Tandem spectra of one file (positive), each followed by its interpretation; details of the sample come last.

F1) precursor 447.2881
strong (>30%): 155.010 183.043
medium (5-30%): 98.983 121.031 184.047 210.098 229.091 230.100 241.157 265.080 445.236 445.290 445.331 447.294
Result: Tentative composition C23H44O6P+. This ion alone may not settle the call. Elutes at 527 s.

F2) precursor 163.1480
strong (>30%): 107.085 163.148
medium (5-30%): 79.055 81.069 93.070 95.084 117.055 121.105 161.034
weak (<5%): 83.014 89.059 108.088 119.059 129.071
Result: Ion formula C12H19+; adduct and structure open. A better scan would help confirm this. Elutes at 531 s.

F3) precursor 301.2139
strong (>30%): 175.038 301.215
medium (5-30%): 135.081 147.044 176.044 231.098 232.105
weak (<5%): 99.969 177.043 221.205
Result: Ion formula C18H30NaO2+; adduct and structure open. This ion alone may not settle the call. Some main peaks are unassigned, so the spectrum may be mixed. Elutes at 531 s.

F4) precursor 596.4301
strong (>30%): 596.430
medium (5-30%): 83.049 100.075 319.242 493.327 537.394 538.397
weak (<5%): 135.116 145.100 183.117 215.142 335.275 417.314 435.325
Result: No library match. No formula scored well. Small ions: 145.100 C11H13+, 135.116 C10H15+, 83.049 C5H7O+. Elutes at 514 s.

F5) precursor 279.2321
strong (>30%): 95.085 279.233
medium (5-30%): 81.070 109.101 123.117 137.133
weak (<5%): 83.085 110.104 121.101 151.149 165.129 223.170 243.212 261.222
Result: Likely the lipid FA 18:3 (C18H30O2, [M+H]+). Elutes at 529 s.

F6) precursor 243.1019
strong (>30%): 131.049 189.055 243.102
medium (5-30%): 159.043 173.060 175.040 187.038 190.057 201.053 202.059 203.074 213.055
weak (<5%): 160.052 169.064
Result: Ion formula C15H15O3+; adduct and structure open. A better scan would help confirm this. Elutes at 524 s.
Possible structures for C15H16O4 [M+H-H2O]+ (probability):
- Auraptenol, C=C(C)C(O)Cc1c(OC)ccc2ccc(=O)oc12: 0.12
- Micromarin F, COc1ccc2ccc(=O)oc2c1CC=C(C)CO: 0.04
- something else: 0.84

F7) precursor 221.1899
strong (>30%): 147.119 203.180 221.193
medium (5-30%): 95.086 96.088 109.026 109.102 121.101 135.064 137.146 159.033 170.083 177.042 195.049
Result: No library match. No formula scored well. Neutral losses: H2O to 203.180. Small ions: 121.101 C9H13+, 109.102 C8H13+, 95.086 C7H11+. Elutes at 532 s.

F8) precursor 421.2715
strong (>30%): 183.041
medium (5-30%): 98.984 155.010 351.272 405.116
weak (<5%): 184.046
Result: Tentative composition C21H42O6P+. A better scan would help confirm this. Elutes at 520 s.
Possible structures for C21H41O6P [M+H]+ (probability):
- CCCCCCCCCCCCCCCC(=O)OC=CCOP(=O)(O)OCC: 0.15
- CCCCCCCC=CCCCCCCCCC1OCC(COP(=O)(O)O)O1: 0.09
- CPA(18:0/0:0), CCCCCCCCCCCCCCCCCC(=O)OCC1COP(=O)(O)O1: 0.08
- CCCCCCCCC=CCCCCCCCC1OCC(COP(=O)(O)O)O1: 0.05
- something else: 0.63

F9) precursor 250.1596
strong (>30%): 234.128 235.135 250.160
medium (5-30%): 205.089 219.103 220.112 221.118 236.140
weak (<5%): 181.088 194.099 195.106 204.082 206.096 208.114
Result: C18H20N+; most likely C18H19N as [M+H]+. No structure assigned. Elutes at 527 s.

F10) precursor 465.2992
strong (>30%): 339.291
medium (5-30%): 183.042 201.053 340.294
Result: C23H46O7P+; most likely C23H45O7P as [M+H]+. No structure assigned. Elutes at 525 s.

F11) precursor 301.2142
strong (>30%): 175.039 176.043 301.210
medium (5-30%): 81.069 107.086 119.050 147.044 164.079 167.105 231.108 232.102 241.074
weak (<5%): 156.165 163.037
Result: Ion formula C18H30NaO2+; adduct and structure open. This ion alone may not settle the call. Some main peaks are unassigned, so the spectrum may be mixed. Elutes at 529 s.

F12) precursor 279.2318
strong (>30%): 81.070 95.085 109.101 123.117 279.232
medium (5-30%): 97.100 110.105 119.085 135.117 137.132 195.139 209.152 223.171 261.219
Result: Likely the lipid FA 18:3 (C18H30O2, [M+H]+). Elutes at 530 s.

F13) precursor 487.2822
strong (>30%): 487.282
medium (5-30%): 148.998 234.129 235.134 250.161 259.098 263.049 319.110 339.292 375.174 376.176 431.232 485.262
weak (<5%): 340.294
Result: Tentative composition C23H45NaO7P+. A better scan would help confirm this. Elutes at 527 s.

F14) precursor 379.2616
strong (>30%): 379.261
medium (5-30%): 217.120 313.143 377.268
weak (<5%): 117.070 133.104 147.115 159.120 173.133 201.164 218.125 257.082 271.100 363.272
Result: Tentative composition C24H36NaO2+. Elutes at 517 s.

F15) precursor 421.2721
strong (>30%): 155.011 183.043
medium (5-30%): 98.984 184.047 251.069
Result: Tentative composition C21H42O6P+. A better scan would help confirm this. Elutes at 517 s.

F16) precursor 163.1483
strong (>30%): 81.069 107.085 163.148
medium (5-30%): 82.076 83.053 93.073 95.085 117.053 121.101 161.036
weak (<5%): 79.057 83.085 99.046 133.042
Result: Ion formula C12H19+; adduct and structure open. A better scan would help confirm this. Elutes at 533 s.

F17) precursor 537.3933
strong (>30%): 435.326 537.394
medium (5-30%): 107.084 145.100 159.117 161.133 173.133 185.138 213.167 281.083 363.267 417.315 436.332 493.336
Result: Tentative composition C35H53O4+. Elutes at 521 s.

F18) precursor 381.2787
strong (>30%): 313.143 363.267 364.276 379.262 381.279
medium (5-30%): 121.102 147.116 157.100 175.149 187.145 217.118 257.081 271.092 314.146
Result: Tentative composition C26H37O2+. Elutes at 520 s.

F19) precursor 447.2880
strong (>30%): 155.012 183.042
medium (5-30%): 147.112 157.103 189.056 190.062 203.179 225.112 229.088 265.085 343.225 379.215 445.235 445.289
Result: Tentative composition C23H44O6P+. This ion alone may not settle the call. Elutes at 527 s.

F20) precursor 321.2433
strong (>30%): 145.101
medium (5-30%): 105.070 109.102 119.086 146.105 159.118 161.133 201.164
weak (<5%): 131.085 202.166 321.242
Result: C20H33O3+; most likely C20H32O3 as [M+H]+. No structure assigned. Elutes at 523 s.

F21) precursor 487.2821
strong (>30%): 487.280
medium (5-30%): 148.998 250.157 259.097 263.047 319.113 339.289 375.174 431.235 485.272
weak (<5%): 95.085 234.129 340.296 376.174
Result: Tentative composition C23H45NaO7P+. A better scan would help confirm this. Elutes at 528 s.

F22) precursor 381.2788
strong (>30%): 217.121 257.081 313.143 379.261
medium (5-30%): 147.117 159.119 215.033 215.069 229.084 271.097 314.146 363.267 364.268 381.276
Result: Tentative composition C26H37O2+. A better scan would help confirm this. Elutes at 514 s.

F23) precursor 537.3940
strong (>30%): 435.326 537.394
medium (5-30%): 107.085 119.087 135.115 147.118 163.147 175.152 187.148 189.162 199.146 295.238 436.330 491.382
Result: Tentative composition C35H53O4+. Elutes at 520 s.

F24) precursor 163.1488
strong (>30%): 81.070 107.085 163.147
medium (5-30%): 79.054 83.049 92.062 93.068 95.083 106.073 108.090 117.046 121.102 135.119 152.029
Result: Ion formula C12H19+; adduct and structure open. A better scan would help confirm this. Elutes at 528 s.

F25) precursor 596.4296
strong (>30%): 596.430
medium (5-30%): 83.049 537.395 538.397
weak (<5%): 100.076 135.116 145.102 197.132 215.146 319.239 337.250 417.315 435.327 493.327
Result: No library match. No formula scored well. Small ions: 145.102 C11H13+, 135.116 C10H15+, 100.076 C5H10NO+. Elutes at 512 s.

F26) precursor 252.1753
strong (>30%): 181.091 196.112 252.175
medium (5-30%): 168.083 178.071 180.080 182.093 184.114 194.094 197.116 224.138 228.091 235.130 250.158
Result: Tentative composition C18H22N+. A better scan would help confirm this. Elutes at 523 s.

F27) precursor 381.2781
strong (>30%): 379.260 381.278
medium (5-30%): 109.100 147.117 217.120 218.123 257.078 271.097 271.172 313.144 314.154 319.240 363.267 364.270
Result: Tentative composition C26H37O2+. A better scan would help confirm this. Elutes at 519 s.

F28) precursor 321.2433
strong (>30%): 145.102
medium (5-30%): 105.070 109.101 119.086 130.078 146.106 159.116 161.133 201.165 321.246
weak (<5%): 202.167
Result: C20H33O3+; most likely C20H32O3 as [M+H]+. No structure assigned. Elutes at 524 s.

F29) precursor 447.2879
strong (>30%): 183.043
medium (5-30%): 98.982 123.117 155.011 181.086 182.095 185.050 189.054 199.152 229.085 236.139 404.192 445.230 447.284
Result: Ion formula C23H44O6P+; adduct and structure open. This ion alone may not settle the call. Elutes at 528 s.

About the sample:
Source: Citrus sinensis
Mass spectrometer: maXis 4G
Preparation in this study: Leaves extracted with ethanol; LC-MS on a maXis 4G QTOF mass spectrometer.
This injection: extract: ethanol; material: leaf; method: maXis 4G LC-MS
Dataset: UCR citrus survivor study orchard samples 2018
